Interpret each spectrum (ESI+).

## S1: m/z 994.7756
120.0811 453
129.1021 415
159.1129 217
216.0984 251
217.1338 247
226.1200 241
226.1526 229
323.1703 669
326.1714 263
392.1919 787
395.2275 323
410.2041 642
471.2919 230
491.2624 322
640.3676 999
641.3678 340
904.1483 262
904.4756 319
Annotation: No formula scored well. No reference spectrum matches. Retention 5.1 min.

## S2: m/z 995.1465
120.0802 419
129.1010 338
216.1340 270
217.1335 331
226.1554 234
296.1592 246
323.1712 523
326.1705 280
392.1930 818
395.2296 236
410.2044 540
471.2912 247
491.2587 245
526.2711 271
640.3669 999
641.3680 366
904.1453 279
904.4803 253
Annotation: No formula scored well. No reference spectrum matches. Retention 5.1 min.

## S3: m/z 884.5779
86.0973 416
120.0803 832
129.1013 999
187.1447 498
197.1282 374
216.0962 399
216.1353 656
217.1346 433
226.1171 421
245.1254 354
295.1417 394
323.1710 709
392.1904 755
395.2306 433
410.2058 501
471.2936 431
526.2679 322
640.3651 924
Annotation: No formula scored well. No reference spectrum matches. Retention 5.2 min.

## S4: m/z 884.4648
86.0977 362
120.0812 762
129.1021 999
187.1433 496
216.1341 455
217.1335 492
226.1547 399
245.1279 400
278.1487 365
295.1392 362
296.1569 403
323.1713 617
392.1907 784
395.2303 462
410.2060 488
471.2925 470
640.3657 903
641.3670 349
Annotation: No formula scored well. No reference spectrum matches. Retention 5.2 min.

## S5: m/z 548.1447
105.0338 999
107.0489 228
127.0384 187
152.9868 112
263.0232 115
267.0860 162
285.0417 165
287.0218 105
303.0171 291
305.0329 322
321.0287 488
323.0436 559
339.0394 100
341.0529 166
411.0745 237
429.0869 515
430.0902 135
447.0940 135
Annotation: Ranked ion formulas (unconfirmed): C22H30NO13S+ (score 0.22, explains 100%). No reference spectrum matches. Retention 5.6 min.

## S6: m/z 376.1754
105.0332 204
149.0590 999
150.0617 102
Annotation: C20H22O6, seen as [M+NH4]+; assigned to Triethylene glycol dibenzoate, O=C(OCCOCCOCCOC(=O)c1ccccc1)c1ccccc1. Class: Benzene and substituted derivatives. Retention 6.1 min.
Peak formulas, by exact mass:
- 149.0590 C9H9O2+ (piece *CCOC(=O)c1ccccc1)
- 105.0332 C7H5O+ benzoyl
Candidates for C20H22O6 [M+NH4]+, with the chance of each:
- Triethylene glycol dibenzoate, O=C(OCCOCCOCCOC(=O)c1ccccc1)c1ccccc1, p=0.97
- none of these, p=0.03

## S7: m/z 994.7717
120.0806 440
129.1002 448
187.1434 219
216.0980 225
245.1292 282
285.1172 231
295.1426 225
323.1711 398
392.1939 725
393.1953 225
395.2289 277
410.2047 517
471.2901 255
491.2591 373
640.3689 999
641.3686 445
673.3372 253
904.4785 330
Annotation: No formula scored well. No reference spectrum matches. Retention 12.4 min.

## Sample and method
Sample origin: Mus musculus
Mass spectrometer: impact
Study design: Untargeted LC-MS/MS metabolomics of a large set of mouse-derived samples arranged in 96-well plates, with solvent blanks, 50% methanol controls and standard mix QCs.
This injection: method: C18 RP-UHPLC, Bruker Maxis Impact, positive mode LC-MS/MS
